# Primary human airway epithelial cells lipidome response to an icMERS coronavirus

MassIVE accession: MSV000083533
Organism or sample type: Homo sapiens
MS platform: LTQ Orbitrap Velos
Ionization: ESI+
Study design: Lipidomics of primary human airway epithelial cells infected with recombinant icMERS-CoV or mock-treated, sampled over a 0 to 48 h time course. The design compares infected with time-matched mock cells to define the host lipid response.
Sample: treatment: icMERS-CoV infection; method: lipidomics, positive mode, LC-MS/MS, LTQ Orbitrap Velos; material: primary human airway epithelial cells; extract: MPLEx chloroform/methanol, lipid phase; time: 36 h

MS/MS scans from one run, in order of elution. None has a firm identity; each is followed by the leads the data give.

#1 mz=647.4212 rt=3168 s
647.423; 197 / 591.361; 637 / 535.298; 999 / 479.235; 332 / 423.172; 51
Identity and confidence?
Candidate ion formulas, none certain: C30H63O14+ (96% of fragment height). Top candidate: [M+H]+ of C30H62O14. If C30H63O14+: main product ions: 591.361 C26H55O14+, 535.298 C22H47O14+, 479.235 C18H39O14+, 423.172 C14H31O14+. Precursor loses C4H8 to 591.361.

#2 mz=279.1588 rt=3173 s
149.023; 999 <C8H5O3+>
Best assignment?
Ion C16H23O4+, likely [M+H]+ of C16H22O4; structure open. Likely class: Benzene and substituted derivatives.
Chance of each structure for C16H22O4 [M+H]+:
Dibutyl phthalate, CCCCOC(=O)c1ccccc1C(=O)OCCCC 0.30
Diisobutyl phthalate, CC(C)COC(=O)c1ccccc1C(=O)OCC(C)C 0.07
Octyl hydrogen phthalate, CCCCCCCCOC(=O)c1ccccc1C(=O)O 0.06
none of these 0.57

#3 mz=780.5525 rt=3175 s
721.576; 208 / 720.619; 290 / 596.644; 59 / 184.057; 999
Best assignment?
Ion formula probably C44H79NO8P+. This scan alone may not settle the call.

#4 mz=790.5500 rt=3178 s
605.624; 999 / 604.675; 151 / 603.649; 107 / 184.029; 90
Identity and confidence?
Ion formula probably C42H79NO10P+. What was isolated is the M+2 isotope of that ion.

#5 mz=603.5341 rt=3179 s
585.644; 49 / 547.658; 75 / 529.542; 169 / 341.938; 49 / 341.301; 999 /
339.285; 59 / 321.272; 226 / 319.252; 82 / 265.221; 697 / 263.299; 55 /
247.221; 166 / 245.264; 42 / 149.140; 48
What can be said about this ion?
Ion formula probably C39H71O4+. Much of the strong signal is not assigned to this ion.

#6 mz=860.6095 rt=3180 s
842.792; 144 / 814.707; 149 / 759.705; 194 / 746.587; 221 / 730.657; 756 /
729.689; 363 / 702.570; 201 / 701.598; 999 <C40H82N2O5P+> / 700.666; 149 / 675.680; 171 <C44H87N2O2+> /
673.608; 186 / 603.588; 779 / 589.565; 166 <C38H73N2O2+> / 258.086; 348
What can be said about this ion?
Ion formula probably C45H87N3O10P+. Another ion of the same compound would help confirm this.

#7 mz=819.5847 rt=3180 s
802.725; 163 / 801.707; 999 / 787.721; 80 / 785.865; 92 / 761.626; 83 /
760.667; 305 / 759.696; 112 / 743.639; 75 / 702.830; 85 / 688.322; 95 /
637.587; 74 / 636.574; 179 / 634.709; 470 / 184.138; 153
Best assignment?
Ion formula probably C43H84N2O10P+. This scan alone may not settle the call. Much of the strong signal is not assigned to this ion.

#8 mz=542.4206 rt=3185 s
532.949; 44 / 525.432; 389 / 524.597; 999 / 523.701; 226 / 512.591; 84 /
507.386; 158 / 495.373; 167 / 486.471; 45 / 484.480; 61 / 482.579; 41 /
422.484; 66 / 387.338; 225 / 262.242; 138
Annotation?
Ion formula probably C34H56NO4+. This scan alone may not settle the call.

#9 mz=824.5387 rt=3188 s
723.606; 596 / 707.655; 83 / 625.627; 97 / 603.593; 194 / 221.978; 999 <C3H6NNaO7P+>
Best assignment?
Ion C43H80NNaO10P+, likely [M+Na]+ of C43H80NO10P; structure open. Likely class: Glycerophospholipids. This scan alone may not settle the call.
Chance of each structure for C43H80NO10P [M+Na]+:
CCCCCCCCC=CCCCCCCCC(=O)OCC(COP(=O)(O)OCC(N)C(=O)OC)OC(=O)CCCCCCCC=CCCCCCCCC 0.21
CCCCCCCCC=CCCCCCCCC(=O)OCC(COP(=O)(O)OCCNCC(=O)O)OC(=O)CCCCCCCC=CCCCCCCCC (in silico) 0.04
none of these 0.75

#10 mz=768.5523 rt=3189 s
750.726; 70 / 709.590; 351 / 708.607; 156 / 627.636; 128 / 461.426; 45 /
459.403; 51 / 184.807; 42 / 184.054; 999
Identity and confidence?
Ion formula probably C43H79NO8P+.

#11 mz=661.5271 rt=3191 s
520.509; 547 <C34H66NO2+> / 502.499; 999 <C34H64NO+> / 280.264; 261 <C18H34NO+> / 264.269; 648 <C18H34N+>
Best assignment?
Probably PE-Cer 34:1;O2, C36H73N2O6P, as [M+H]+.

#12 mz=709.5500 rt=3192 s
186.059; 239 / 185.061; 382 <C12H9O2+> / 184.098; 999
Which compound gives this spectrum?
A weak lead: PE 32:0, C37H74NO8P, [M+NH4]+.

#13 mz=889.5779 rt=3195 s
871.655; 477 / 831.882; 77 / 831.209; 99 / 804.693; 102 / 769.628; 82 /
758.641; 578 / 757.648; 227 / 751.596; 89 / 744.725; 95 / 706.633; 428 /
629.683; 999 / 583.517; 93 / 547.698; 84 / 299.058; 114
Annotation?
Ion formula probably C47H86O13P+. Another ion of the same compound would help confirm this. Much of the strong signal is not assigned to this ion.

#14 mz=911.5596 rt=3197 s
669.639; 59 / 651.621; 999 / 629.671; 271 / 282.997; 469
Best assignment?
Ion formula probably C47H85NaO13P+. This scan alone may not settle the call.

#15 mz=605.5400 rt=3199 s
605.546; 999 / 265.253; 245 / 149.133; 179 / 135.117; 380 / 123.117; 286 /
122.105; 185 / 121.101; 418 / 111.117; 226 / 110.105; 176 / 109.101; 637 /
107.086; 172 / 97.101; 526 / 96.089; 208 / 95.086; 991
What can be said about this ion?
Candidate ion formulas, none certain: C41H69N2O+ (72% of fragment height). Low-mass fragments fit 149.133 C11H17+, 135.117 C10H15+, 123.117 C9H15+, 121.101 C9H13+, 111.117 C8H15+, 109.101 C8H13+, 107.086 C8H11+, 97.101 C7H13+, 95.086 C7H11+.
